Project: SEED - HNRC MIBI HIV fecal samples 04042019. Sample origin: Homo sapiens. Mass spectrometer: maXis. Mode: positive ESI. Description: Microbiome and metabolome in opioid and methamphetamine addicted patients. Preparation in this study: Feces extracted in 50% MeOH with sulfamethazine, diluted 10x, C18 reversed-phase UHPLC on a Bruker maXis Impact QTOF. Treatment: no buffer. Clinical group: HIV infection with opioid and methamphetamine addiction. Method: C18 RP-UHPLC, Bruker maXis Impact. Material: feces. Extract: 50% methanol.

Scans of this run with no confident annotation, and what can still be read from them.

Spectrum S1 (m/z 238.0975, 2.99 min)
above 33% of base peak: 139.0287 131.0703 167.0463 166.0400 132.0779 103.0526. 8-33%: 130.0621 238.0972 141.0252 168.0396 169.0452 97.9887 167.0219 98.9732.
[M+H-H2O]+ of C13H18ClNO2; a weak lead is Radafaxine, CC1NC(C)(C)COC1(O)c1cccc(Cl)c1 or something close to it. This ion alone may not settle the call.
Peak formulas, by exact mass: 103.0526 = C8H7+ | 132.0779 = C9H10N+ | 139.0287 = C8H8Cl+ loss of C5H9NO | 166.0400 = C9H9ClN+ loss of C4H8O | 238.0972 = precursor

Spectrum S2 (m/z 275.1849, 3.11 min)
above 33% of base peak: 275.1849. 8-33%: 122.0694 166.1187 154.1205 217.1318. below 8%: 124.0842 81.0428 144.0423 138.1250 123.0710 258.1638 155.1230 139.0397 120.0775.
Tentative formulas, best first: C15H23N4O+ (74% of fragment height).

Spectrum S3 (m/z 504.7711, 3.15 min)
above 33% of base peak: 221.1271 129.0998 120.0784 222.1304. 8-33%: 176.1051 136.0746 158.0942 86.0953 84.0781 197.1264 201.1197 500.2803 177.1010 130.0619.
Small ions: 86.0953 C5H12N+. Often a marker: 86.0953 (leucine or isoleucine immonium); isomers are possible.

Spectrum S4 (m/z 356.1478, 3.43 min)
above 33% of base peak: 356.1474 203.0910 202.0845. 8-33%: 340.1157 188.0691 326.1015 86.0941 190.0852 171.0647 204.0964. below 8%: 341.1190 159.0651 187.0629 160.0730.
Likely formula C20H21NO5 ([M+H]+, ion C20H22NO5+).
Structure candidates for C20H21NO5 [M+H]+, most likely first: COc1cc2ccnc(Cc3ccc(OC)c(OC)c3O)c2cc1OC: 0.15 | COc1cc(O)c(Cc2nccc3cc(OC)c(OC)cc23)cc1OC: 0.12 | COc1ccc(Cc2c3cc(OC)c(OC)cc3cc[n+]2[O-])cc1OC: 0.10 | 1-[(3,4-dimethoxyphenoxy)methyl]-6,7-dimethoxyisoquinoline, COc1ccc(OCc2nccc3cc(OC)c(OC)cc23)cc1OC: 0.04 | something else: 0.59
Peak formulas, by exact mass: 86.0941 = C5H12N+ | 159.0651 = C7H11O4+ | 160.0730 = C10H10NO+ | 171.0647 = C8H11O4+ | 188.0691 = C11H10NO2+ | 190.0852 = C11H12NO2+ | 202.0845 = C12H12NO2+ | 203.0910 = C9H15O5+ | 326.1015 = C18H16NO5+ loss of C2H6 | 340.1157 = C19H18NO5+ loss of CH4 | 356.1474 = precursor

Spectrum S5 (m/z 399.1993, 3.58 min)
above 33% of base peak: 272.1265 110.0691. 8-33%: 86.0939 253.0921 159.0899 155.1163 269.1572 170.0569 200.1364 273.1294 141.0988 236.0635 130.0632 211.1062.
Tentative formulas, best first: C21H27N4O4+ (89% of fragment height).

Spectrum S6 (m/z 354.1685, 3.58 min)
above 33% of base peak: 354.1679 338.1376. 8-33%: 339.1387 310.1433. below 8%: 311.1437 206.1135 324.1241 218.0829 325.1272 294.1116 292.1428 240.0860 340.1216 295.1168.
Tentative composition C21H24NO4+.
Peak formulas, by exact mass: 294.1116 = C18H16NO3+ loss of C3H8O | 310.1433 = C19H20NO3+ loss of C2H4O | 338.1376 = C20H20NO4+ loss of CH4 | 354.1679 = precursor

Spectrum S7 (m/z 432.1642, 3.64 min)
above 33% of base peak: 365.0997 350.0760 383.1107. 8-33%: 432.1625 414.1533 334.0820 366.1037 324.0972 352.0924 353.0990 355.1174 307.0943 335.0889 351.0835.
Tentatively Oxynarcotine, CNCCc1cc2c(c(OC)c1CC(=O)c1ccc(OC)c(OC)c1C(=O)O)OCO2 (C22H25NO8, [M+H]+). Class: Stilbenes.
Structure candidates for C22H25NO8 [M+H]+, most likely first: Oxynarcotine, CNCCc1cc2c(c(OC)c1CC(=O)c1ccc(OC)c(OC)c1C(=O)O)OCO2: 0.56 | COc1ccc(C(O)C2c3c(cc4c(c3OC)OCO4)CCN2C)c(C(=O)O)c1OC: 0.07 | something else: 0.37
Peak formulas, by exact mass: 307.0943 = C19H15O4+ | 335.0889 = C20H15O5+ loss of C2H11NO3 | 351.0835 = C20H15O6+ loss of C2H11NO2 | 353.0990 = C20H17O6+ loss of C2H9NO2 | 355.1174 = C20H19O6+ loss of C2H7NO2 | 365.0997 = C21H17O6+ loss of CH9NO2 | 383.1107 = C21H19O7+ loss of CH7NO | 414.1533 = C22H24NO7+ loss of H2O | 432.1625 = precursor

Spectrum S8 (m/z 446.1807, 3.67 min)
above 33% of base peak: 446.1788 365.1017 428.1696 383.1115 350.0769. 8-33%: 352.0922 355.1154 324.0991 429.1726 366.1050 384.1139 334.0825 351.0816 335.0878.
Tentatively Narceine, COc1ccc(C(=O)Cc2c(CCN(C)C)cc3c(c2OC)OCO3)c(C(=O)O)c1OC (C23H27NO8, [M+H]+).
Structure candidates for C23H27NO8 [M+H]+, most likely first: Narceine, COc1ccc(C(=O)Cc2c(CCN(C)C)cc3c(c2OC)OCO3)c(C(=O)O)c1OC: 0.68 | something else: 0.32
Peak formulas, by exact mass: 335.0878 = C20H15O5+ | 355.1154 = C20H19O6+ loss of C3H9NO2 | 365.1017 = C21H17O6+ loss of C2H11NO2 | 383.1115 = C21H19O7+ loss of C2H9NO | 428.1696 = C23H26NO7+ loss of H2O | 446.1788 = precursor

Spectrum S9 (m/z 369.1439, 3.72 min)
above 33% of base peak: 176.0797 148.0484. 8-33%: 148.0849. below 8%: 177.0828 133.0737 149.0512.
Likely formula C20H20N2O5 ([M+H]+, ion C20H21N2O5+). Class: Carboxylic acids and derivatives. This scan alone may not settle the call.
Structure candidates for C20H20N2O5 [M+H]+, most likely first: O=C(CCc1ccc(O)c(O)c1)NC(Cc1c[nH]c2ccccc12)C(=O)O (in silico): 0.16 | something else: 0.84

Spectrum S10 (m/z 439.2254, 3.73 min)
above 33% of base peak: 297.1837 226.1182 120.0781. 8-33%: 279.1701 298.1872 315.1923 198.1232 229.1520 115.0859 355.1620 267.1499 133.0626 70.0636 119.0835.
Small ions: 115.0859 C5H11N2O+, 70.0636 C4H8N+.

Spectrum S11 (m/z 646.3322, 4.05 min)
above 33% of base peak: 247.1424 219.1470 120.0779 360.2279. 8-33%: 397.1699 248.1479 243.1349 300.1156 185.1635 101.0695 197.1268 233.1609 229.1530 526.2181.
Small ions: 101.0695 C4H9N2O+.

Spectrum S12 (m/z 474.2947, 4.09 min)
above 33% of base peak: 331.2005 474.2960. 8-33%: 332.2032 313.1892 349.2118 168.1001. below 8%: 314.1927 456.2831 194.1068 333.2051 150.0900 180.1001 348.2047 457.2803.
Tentative formulas, best first: C26H40N3O5+ (91% of fragment height).

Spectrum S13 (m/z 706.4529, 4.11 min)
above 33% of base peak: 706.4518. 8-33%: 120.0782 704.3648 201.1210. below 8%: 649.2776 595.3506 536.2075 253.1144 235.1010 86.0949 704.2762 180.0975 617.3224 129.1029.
Small ions: 129.1029 C6H13N2O+, 86.0949 C5H12N+. Often a marker: 86.0949 (leucine or isoleucine immonium); isomers are possible.

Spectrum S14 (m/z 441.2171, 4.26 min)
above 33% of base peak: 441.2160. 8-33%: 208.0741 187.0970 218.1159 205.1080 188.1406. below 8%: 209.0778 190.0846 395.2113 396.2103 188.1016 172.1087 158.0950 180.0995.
Likely formula C28H28N2O3 ([M+H]+, ion C28H29N2O3+).
Peak formulas, by exact mass: 158.0950 = C11H12N+ | 180.0995 = C10H14NO2+ | 188.1406 = C13H18N+ | 190.0846 = C11H12NO2+ | 208.0741 = C14H10NO+ | 218.1159 = C13H16NO2+ | 395.2113 = C27H27N2O+ loss of CH2O2 | 441.2160 = precursor

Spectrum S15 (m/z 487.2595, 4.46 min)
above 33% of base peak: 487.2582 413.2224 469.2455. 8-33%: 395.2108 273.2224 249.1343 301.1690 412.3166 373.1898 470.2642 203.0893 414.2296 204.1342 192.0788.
Tentative formulas, best first: C27H39N2O4S+ (87% of fragment height). Losses from the precursor: H2O to 469.2455.
